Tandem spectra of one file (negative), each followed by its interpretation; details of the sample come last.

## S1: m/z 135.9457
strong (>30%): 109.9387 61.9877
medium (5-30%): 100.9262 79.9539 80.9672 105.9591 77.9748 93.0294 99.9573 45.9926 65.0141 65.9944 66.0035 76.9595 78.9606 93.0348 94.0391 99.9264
Reads as inorganic or metal-containing ion. The spectrum may be mixed. RT = 615 s

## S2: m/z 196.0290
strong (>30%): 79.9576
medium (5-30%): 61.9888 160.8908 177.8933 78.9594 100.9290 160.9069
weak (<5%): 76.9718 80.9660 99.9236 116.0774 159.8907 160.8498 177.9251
Candidate ion formulas, none certain: C5H10NO5S- (score 0.33, explains 42%). RT = 619 s

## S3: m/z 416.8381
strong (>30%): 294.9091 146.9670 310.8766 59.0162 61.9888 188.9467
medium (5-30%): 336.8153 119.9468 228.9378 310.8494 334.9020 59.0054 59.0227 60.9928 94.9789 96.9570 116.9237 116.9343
Reads as inorganic or metal-containing ion. RT = 637 s

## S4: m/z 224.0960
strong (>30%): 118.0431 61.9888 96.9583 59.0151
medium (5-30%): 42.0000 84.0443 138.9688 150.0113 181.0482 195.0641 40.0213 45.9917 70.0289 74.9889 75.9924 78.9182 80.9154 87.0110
Candidate ion formulas, none certain: C8H18NO4S- (score 0.33, explains 48%). By mass alone: 59.0151 C2H3O2-. The spectrum may be mixed. RT = 638 s

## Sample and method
Organism or sample type: Homo sapiens
MS platform: ABI Sciex 6600 TripleTOF
Strain: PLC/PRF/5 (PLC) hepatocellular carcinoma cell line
Material: Cultured cells
Genotype: circLARP2 knockout
Sample: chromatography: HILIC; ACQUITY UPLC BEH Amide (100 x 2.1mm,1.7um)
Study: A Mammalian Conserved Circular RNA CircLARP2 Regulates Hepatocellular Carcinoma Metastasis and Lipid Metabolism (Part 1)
